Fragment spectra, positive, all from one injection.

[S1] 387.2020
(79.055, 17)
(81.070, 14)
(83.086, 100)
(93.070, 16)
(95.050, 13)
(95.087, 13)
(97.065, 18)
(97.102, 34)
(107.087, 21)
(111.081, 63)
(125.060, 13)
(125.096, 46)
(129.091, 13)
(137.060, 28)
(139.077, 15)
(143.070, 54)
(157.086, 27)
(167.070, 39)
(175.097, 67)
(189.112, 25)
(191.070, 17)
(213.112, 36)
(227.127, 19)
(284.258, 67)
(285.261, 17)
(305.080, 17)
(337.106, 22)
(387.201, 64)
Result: Tentative composition C19H31O8+. This scan alone may not settle the call. Elutes at 212 s.
Peak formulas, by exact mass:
79.055 C6H7+
81.070 C6H9+
83.086 C6H11+
93.070 C7H9+
95.050 C6H7O+
97.065 C6H9O+
97.102 C7H13+
111.081 C7H11O+
125.060 C7H9O2+
129.091 C7H13O2+
137.060 C8H9O2+
143.070 C7H11O3+
157.086 C8H13O3+
167.070 C9H11O3+
175.097 C8H15O4+
189.112 C9H17O4+
191.070 C11H11O3+
213.112 C11H17O4+
227.127 C12H19O4+
387.201 C19H31O8+ precursor

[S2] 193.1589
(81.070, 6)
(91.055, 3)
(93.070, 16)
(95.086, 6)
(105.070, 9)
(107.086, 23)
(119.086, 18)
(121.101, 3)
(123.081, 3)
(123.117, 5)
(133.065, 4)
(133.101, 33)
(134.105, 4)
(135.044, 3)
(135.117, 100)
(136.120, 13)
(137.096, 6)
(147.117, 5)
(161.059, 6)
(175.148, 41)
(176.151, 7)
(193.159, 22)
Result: C13H21O+; most likely C13H20O as [M+H]+. No structure assigned. Elutes at 212 s.
Peak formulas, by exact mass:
81.070 C6H9+
93.070 C7H9+
95.086 C7H11+ (C6H10O lost)
105.070 C8H9+ (C5H12O lost)
107.086 C8H11+ (C5H10O lost)
119.086 C9H11+ (C4H10O lost)
123.117 C9H15+ (C4H6O lost)
133.101 C10H13+ (C3H8O lost)
135.117 C10H15+ (C3H6O lost)
137.096 C9H13O+ (C4H8 lost)
147.117 C11H15+ (C2H6O lost)
175.148 C13H19+ (H2O lost)
193.159 C13H21O+ precursor
Ranked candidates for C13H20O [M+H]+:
Ionone, CC(=O)C=CC1C(C)=CCCC1(C)C (0.05)
1-(3-methyl-6-prop-1-en-2-ylcyclohex-2-en-1-yl)propan-2-one, C=C(C)C1CCC(C)=CC1CC(C)=O (0.05)
pseudoionone, CC(=O)C=CC=C(C)CCC=C(C)C (0.04)
not listed (0.86)

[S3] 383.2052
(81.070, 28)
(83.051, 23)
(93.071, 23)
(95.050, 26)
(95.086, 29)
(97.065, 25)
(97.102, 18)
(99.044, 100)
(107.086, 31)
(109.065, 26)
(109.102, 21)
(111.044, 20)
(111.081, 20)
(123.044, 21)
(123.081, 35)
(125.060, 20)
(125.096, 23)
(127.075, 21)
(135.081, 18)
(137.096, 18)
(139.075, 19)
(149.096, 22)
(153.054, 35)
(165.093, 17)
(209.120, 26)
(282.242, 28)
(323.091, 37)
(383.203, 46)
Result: By mass alone: 137.096 C9H13O+, 127.075 C7H11O2+, 125.060 C7H9O2+, 111.081 C7H11O+, 111.044 C6H7O2+, 109.102 C8H13+, 109.065 C7H9O+, 107.086 C8H11+, 99.044 C5H7O2+, 97.102 C7H13+, 97.065 C6H9O+, 95.086 C7H11+, 95.050 C6H7O+, 81.070 C6H9+. No confident formula. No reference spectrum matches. Elutes at 212 s.

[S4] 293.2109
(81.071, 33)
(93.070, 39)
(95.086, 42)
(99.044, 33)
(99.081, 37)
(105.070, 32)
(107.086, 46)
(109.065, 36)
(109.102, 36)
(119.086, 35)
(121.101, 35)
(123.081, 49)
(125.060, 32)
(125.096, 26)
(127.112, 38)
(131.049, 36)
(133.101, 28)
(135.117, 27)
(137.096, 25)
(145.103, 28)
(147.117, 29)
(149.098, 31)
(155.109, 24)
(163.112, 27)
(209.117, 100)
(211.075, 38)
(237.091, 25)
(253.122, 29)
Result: C18H29O3+; most likely C18H28O3 as [M+H]+. No structure assigned. Elutes at 213 s.
Peak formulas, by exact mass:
81.071 C6H9+
93.070 C7H9+
95.086 C7H11+
99.044 C5H7O2+
99.081 C6H11O+
105.070 C8H9+
107.086 C8H11+
109.065 C7H9O+
109.102 C8H13+
119.086 C9H11+
125.060 C7H9O2+
127.112 C8H15O+
131.049 C9H7O+
133.101 C10H13+
135.117 C10H15+
137.096 C9H13O+
147.117 C11H15+
163.112 C11H15O+
209.117 C12H17O3+ (C6H12 lost)

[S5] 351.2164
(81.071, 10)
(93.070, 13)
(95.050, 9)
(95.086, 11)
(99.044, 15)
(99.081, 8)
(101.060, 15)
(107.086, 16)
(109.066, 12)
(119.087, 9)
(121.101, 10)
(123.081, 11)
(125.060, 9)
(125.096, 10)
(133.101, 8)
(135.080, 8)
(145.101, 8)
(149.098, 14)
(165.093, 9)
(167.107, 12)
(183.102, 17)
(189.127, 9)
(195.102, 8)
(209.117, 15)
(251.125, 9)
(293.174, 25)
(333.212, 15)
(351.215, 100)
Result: By mass alone: 145.101 C11H13+, 133.101 C10H13+, 125.060 C7H9O2+, 107.086 C8H11+, 101.060 C5H9O2+, 99.081 C6H11O+, 99.044 C5H7O2+, 95.086 C7H11+, 95.050 C6H7O+, 93.070 C7H9+, 81.071 C6H9+. Candidate ion formulas, none certain: C20H31O5+ 0.45. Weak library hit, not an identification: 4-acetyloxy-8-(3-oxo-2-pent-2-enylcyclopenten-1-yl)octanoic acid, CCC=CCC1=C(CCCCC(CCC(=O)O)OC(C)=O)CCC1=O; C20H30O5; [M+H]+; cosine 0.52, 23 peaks. Elutes at 214 s.

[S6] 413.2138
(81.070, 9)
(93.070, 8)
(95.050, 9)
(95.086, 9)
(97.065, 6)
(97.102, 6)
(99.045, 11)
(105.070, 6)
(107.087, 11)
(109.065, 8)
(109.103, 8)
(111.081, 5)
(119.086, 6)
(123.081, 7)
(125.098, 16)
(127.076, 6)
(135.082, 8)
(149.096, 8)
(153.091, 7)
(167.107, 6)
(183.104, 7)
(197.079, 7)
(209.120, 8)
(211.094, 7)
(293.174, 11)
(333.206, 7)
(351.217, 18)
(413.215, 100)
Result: C19H34NaO8+; most likely C19H34O8 as [M+Na]+. No structure assigned. Another ion of the same compound would help confirm this. Elutes at 215 s.
Peak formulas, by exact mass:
81.070 C6H9+
93.070 C7H9+
95.050 C6H7O+
95.086 C7H11+
97.065 C6H9O+
97.102 C7H13+
99.045 C5H7O2+
105.070 C8H9+
109.065 C7H9O+
111.081 C7H11O+
119.086 C9H11+
127.076 C7H11O2+
149.096 C10H13O+
153.091 C9H13O2+
167.107 C10H15O2+
197.079 C8H14NaO4+
211.094 C9H16NaO4+
333.206 C18H30NaO4+ (CH4O4 lost)
413.215 C19H34NaO8+ precursor

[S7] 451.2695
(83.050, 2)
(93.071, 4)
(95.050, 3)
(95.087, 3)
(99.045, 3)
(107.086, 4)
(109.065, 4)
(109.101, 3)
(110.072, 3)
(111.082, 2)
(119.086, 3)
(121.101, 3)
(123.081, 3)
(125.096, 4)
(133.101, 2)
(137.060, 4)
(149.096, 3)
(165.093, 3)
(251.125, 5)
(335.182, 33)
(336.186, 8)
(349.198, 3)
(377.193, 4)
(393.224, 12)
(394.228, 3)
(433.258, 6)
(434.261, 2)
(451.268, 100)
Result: By mass alone: 133.101 C10H13+, 119.086 C9H11+, 110.072 C5H8N3+, 109.101 C8H13+, 109.065 C7H9O+, 107.086 C8H11+, 95.050 C6H7O+, 83.050 C5H7O+. No confident formula. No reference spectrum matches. Elutes at 218 s.

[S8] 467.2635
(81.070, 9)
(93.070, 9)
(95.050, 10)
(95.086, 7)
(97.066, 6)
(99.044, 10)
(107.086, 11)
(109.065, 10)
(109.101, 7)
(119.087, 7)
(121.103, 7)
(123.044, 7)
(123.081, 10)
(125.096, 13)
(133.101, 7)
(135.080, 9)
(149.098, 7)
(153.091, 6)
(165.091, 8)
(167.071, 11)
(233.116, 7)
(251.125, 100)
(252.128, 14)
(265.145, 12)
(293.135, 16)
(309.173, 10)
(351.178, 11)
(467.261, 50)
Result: By mass alone: 133.101 C10H13+, 109.101 C8H13+, 109.065 C7H9O+, 107.086 C8H11+, 99.044 C5H7O2+, 95.086 C7H11+, 95.050 C6H7O+, 93.070 C7H9+, 81.070 C6H9+. No confident formula. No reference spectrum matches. Elutes at 219 s.

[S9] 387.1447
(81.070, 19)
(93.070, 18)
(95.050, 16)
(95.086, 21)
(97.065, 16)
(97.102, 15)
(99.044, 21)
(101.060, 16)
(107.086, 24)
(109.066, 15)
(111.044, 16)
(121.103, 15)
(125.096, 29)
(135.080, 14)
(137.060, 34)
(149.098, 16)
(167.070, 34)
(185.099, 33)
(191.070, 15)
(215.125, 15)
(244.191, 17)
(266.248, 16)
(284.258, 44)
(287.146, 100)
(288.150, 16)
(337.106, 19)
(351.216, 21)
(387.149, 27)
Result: Tentative composition C21H23O7+. This scan alone may not settle the call. Elutes at 220 s.

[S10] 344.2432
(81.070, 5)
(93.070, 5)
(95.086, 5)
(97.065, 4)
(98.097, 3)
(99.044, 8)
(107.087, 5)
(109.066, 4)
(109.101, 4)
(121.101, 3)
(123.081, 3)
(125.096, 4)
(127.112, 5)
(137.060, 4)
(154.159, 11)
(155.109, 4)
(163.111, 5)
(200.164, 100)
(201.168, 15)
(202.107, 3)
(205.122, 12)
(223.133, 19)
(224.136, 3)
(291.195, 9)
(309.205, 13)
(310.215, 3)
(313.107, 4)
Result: Ion formula C18H34NO5+; adduct and structure open. This scan alone may not settle the call. Elutes at 220 s.
Peak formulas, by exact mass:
81.070 C6H9+
93.070 C7H9+
95.086 C7H11+
99.044 C5H7O2+
127.112 C8H15O+
154.159 C10H20N+
163.111 C11H15O+
200.164 C11H22NO2+
291.195 C18H27O3+ (2 H2O + NH3 lost)

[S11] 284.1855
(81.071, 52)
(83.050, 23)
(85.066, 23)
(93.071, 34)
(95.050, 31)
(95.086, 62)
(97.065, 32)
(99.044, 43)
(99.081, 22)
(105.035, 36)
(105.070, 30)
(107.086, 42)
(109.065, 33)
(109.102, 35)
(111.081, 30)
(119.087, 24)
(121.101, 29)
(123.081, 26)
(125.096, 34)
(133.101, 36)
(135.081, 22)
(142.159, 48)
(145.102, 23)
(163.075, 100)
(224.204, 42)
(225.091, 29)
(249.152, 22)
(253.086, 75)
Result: Ion formula C15H26NO4+; adduct and structure open. Elutes at 223 s.
Peak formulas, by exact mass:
81.071 C6H9+
83.050 C5H7O+
85.066 C5H9O+
95.050 C6H7O+
95.086 C7H11+
97.065 C6H9O+
99.044 C5H7O2+
99.081 C6H11O+
105.070 C8H9+
107.086 C8H11+
109.065 C7H9O+
109.102 C8H13+
111.081 C7H11O+
133.101 C10H13+
145.102 C11H13+

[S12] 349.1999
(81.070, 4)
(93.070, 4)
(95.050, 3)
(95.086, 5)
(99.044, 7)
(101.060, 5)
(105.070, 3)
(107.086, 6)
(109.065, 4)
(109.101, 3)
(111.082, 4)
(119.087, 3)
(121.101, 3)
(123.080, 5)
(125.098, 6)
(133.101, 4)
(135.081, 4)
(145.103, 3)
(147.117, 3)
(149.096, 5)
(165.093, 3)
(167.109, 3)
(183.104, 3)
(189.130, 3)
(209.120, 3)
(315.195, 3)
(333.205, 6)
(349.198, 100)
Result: Tentative composition C18H30NaO5+. Another ion of the same compound would help confirm this. Elutes at 224 s.
Peak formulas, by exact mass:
81.070 C6H9+
93.070 C7H9+
95.050 C6H7O+
95.086 C7H11+
99.044 C5H7O2+
101.060 C5H9O2+
105.070 C8H9+
107.086 C8H11+
109.065 C7H9O+
109.101 C8H13+
133.101 C10H13+
147.117 C11H15+
149.096 C10H13O+
349.198 C18H30NaO5+ precursor

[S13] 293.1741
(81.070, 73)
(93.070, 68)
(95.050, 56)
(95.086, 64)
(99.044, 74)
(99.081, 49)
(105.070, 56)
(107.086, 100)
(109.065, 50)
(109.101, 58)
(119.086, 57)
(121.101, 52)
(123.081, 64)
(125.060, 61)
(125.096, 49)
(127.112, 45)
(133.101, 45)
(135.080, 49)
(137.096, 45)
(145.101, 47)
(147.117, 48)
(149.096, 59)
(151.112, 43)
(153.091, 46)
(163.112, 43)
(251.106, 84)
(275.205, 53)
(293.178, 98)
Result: Mass differences fit C6H10O4 to 147.117. By mass alone: 147.117 C11H15+, 145.101 C11H13+, 137.096 C9H13O+, 133.101 C10H13+, 127.112 C8H15O+, 125.060 C7H9O2+, 119.086 C9H11+, 109.101 C8H13+, 109.065 C7H9O+, 107.086 C8H11+, 105.070 C8H9+, 99.081 C6H11O+, 99.044 C5H7O2+, 95.086 C7H11+, 95.050 C6H7O+, 93.070 C7H9+, 81.070 C6H9+. No confident formula. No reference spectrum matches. Elutes at 225 s.

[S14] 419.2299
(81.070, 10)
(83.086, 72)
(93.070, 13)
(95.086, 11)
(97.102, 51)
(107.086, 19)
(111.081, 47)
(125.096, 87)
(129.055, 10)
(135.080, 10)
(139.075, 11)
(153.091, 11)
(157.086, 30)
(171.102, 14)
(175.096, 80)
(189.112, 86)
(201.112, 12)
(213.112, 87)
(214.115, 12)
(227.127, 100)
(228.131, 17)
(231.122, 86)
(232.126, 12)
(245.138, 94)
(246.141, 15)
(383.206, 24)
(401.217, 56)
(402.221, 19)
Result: By mass alone: 111.081 C7H11O+, 107.086 C8H11+, 97.102 C7H13+, 95.086 C7H11+, 93.070 C7H9+, 83.086 C6H11+, 81.070 C6H9+. No confident formula. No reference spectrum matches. Elutes at 225 s.

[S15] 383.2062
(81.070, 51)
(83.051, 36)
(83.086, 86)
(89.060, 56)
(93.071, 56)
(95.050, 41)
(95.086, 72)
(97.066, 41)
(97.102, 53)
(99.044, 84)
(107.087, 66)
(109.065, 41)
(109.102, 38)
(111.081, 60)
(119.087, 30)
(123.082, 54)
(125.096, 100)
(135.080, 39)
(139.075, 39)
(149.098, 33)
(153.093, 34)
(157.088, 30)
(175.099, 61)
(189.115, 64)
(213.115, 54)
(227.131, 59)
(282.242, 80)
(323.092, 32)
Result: By mass alone: 111.081 C7H11O+, 109.102 C8H13+, 109.065 C7H9O+, 99.044 C5H7O2+, 97.102 C7H13+, 95.086 C7H11+, 95.050 C6H7O+, 89.060 C4H9O2+, 83.086 C6H11+, 81.070 C6H9+. No confident formula. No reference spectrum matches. Elutes at 225 s.

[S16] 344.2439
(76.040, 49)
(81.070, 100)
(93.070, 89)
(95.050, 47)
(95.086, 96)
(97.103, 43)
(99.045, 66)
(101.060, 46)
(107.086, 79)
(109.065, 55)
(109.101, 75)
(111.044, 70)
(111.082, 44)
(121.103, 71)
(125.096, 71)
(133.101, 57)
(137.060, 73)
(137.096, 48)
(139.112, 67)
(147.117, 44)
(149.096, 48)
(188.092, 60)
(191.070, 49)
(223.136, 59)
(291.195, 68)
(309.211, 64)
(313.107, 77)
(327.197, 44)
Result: Tentative composition C18H34NO5+. This scan alone may not settle the call. Elutes at 226 s.
Peak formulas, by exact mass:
81.070 C6H9+
93.070 C7H9+
95.050 C6H7O+
95.086 C7H11+
99.045 C5H7O2+
101.060 C5H9O2+
107.086 C8H11+
109.065 C7H9O+
109.101 C8H13+
111.044 C6H7O2+
133.101 C10H13+
137.060 C8H9O2+
137.096 C9H13O+
139.112 C9H15O+
147.117 C11H15+
149.096 C10H13O+
188.092 C8H14NO4+
291.195 C18H27O3+ (2 H2O + NH3 lost)

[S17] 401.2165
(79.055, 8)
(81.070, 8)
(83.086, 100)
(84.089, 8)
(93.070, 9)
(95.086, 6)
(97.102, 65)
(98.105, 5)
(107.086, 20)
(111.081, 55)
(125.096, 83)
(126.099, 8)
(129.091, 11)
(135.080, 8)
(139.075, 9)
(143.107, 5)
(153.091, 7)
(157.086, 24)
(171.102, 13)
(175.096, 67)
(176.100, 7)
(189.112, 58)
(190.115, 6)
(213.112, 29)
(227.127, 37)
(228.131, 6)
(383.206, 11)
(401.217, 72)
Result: Tentative composition C20H33O8+. Elutes at 226 s.
Peak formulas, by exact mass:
79.055 C6H7+
81.070 C6H9+
83.086 C6H11+
93.070 C7H9+
95.086 C7H11+
97.102 C7H13+
107.086 C8H11+
111.081 C7H11O+
129.091 C7H13O2+
139.075 C8H11O2+
143.107 C8H15O2+
153.091 C9H13O2+
157.086 C8H13O3+
171.102 C9H15O3+
175.096 C8H15O4+
189.112 C9H17O4+
213.112 C11H17O4+
227.127 C12H19O4+
383.206 C20H31O7+ (H2O lost)
401.217 C20H33O8+ precursor

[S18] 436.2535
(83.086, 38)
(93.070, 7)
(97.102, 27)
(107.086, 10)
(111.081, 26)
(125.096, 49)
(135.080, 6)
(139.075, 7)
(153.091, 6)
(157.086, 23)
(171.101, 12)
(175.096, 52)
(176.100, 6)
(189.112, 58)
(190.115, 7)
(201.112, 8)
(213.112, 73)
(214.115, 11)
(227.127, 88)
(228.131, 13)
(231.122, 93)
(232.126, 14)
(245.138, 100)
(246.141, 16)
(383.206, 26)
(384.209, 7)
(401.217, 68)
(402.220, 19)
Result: Tentative composition C20H38NO9+. Elutes at 226 s.
Peak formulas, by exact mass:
83.086 C6H11+
93.070 C7H9+
97.102 C7H13+
107.086 C8H11+
111.081 C7H11O+
139.075 C8H11O2+
153.091 C9H13O2+
157.086 C8H13O3+
171.101 C9H15O3+
175.096 C8H15O4+
189.112 C9H17O4+
201.112 C10H17O4+
213.112 C11H17O4+
227.127 C12H19O4+
231.122 C11H19O5+
245.138 C12H21O5+
383.206 C20H31O7+ (2 H2O + NH3 lost)
401.217 C20H33O8+ (H2O + NH3 lost)

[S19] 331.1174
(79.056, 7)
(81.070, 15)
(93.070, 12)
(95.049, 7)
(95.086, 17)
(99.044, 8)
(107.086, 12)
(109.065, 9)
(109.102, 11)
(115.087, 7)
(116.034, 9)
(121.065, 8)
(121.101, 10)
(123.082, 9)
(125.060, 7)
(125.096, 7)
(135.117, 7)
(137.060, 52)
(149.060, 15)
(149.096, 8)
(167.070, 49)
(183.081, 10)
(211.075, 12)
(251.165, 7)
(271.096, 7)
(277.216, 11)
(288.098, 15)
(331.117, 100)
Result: C18H19O6+; most likely C18H18O6 as [M+H]+. No structure assigned. Elutes at 227 s.
Peak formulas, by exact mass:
81.070 C6H9+
93.070 C7H9+
95.049 C6H7O+
95.086 C7H11+
99.044 C5H7O2+
107.086 C8H11+
109.065 C7H9O+
109.102 C8H13+
121.065 C8H9O+
125.060 C7H9O2+
135.117 C10H15+
137.060 C8H9O2+
149.060 C9H9O2+
149.096 C10H13O+
167.070 C9H11O3+
183.081 C13H11O+
211.075 C14H11O2+
331.117 C18H19O6+ precursor

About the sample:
Source given for the study: environmental samples
Acquired on: Q-Exactive
Preparation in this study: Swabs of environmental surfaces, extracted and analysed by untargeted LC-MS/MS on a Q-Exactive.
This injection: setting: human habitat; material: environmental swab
Dataset: MS Human Habitat Group 2
